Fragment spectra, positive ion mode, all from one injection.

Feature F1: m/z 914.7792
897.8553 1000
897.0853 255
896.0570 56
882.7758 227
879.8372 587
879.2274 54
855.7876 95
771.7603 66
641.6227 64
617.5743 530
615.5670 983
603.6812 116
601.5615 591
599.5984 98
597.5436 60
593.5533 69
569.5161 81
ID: Tentative composition C57H104NO7+. Eluted at 66.8 min.

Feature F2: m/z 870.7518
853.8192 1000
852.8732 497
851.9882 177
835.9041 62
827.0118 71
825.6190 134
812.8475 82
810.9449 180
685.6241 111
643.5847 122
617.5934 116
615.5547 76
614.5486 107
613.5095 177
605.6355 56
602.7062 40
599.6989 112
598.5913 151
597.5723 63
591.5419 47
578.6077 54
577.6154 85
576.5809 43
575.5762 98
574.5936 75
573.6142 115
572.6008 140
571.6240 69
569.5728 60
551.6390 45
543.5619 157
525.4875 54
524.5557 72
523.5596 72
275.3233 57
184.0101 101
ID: Tentative composition C55H100NO6+. Eluted at 67.7 min.

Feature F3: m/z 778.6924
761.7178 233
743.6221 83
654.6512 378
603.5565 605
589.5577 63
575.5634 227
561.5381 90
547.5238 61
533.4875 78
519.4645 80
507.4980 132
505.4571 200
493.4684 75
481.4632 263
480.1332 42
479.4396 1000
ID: Tentative composition C48H92NO6+. This scan alone may not settle the call. Eluted at 67.7 min.

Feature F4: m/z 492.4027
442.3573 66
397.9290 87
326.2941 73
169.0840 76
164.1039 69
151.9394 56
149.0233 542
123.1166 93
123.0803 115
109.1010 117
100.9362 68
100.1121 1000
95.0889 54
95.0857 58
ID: Tentative composition C30H54NO4+. Confidence 0.59. Eluted at 71.2 min.
Annotated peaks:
  149.0233 = C8H5O3+
  123.1166 = C9H15+
  123.0803 = C8H11O+
  109.1010 = C8H13+
  100.1121 = C6H14N+
  95.0857 = C7H11+

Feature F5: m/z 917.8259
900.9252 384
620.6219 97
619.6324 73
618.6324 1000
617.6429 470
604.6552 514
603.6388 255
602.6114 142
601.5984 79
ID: Composition C57H109N2O6+; not identified further. This ion alone may not settle the call. Eluted at 71.2 min.

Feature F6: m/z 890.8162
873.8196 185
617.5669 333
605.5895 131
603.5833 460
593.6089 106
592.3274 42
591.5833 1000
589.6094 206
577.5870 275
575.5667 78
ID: Tentative composition C56H108NO6+. This scan alone may not settle the call. Eluted at 71.4 min.

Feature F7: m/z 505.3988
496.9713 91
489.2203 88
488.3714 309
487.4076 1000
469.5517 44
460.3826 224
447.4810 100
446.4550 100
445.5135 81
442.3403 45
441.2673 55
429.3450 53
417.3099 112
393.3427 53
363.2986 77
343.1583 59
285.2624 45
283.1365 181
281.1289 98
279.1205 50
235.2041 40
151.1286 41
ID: Tentative composition C30H53N2O4+. Eluted at 72.0 min.

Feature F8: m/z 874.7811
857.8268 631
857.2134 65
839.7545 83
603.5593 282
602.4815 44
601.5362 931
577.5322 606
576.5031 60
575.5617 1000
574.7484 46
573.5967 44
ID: Tentative composition C55H104NO6+. Eluted at 72.3 min.

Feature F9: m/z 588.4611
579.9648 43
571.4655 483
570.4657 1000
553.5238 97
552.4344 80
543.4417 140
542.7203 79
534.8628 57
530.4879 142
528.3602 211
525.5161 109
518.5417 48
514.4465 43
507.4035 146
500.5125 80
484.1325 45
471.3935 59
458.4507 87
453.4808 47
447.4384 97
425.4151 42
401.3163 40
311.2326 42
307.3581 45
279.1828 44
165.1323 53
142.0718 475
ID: Tentative composition C36H62NO5+. Eluted at 73.2 min.

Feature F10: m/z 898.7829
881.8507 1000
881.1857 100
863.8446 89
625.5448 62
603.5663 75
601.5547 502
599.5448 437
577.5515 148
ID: Composition C55H105NNaO6+; not identified further. This ion alone may not settle the call. Eluted at 73.3 min.

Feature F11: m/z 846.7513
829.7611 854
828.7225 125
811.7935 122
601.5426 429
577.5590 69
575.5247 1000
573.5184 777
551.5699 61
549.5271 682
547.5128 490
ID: Tentative composition C53H100NO6+. The call may need more than this one scan. Eluted at 73.3 min.

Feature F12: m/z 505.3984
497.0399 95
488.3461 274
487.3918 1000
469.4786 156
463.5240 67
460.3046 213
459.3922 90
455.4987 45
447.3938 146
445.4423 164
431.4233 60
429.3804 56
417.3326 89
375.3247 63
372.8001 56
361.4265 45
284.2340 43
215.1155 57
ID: Tentative composition C30H53N2O4+. Eluted at 75.1 min.

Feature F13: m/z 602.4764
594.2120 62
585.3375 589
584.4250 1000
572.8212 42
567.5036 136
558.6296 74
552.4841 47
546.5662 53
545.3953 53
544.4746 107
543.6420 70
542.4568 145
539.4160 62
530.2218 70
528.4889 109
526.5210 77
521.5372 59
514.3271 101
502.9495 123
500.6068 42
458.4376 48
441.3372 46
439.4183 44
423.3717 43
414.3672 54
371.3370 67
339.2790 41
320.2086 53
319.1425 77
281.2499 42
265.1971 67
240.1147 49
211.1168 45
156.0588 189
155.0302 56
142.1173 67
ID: Tentative composition C37H64NO5+. Eluted at 76.4 min.

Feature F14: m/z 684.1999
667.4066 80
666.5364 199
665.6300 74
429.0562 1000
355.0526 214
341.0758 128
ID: Likely siloxane background ion. This scan alone may not settle the call. Confidence 0.93. Eluted at 76.5 min.

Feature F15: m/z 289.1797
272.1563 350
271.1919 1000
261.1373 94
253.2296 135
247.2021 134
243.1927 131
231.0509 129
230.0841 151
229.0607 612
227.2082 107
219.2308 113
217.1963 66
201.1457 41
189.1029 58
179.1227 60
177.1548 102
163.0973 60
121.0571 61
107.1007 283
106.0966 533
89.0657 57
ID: Tentative composition C18H25O3+. This scan alone may not settle the call. Some main peaks are unassigned, so the spectrum may be mixed. Eluted at 78.3 min.

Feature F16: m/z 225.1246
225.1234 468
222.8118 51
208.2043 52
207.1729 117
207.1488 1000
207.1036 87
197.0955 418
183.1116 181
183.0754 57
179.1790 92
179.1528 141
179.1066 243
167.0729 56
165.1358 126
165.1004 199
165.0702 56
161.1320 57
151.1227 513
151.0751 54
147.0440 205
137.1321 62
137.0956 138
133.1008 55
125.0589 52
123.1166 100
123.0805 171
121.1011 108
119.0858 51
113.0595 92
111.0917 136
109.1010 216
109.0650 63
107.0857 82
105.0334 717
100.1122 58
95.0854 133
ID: By mass alone: 161.1320 C12H17+, 151.1227 C9H15N2+, 137.1321 C10H17+, 133.1008 C10H13+, 123.1166 C9H15+, 123.0805 C8H11O+, 121.1011 C9H13+, 119.0858 C9H11+, 113.0595 C6H9O2+, 111.0917 C6H11N2+, 109.1010 C8H13+, 109.0650 C7H9O+, 107.0857 C8H11+, 100.1122 C6H14N+, 95.0854 C7H11+. Eluted at 78.4 min.

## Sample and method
Species: Mus musculus
Instrument: LTQ Orbitrap Velos Pro
Study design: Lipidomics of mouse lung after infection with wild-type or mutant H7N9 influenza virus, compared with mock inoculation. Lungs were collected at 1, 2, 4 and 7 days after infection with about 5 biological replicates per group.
Time: 2 days
Method: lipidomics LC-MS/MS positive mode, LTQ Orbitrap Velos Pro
Material: lung
Study: Mouse lung lipidomics response to a wild type infectious clone of H7N9 Influenza virus and mutants
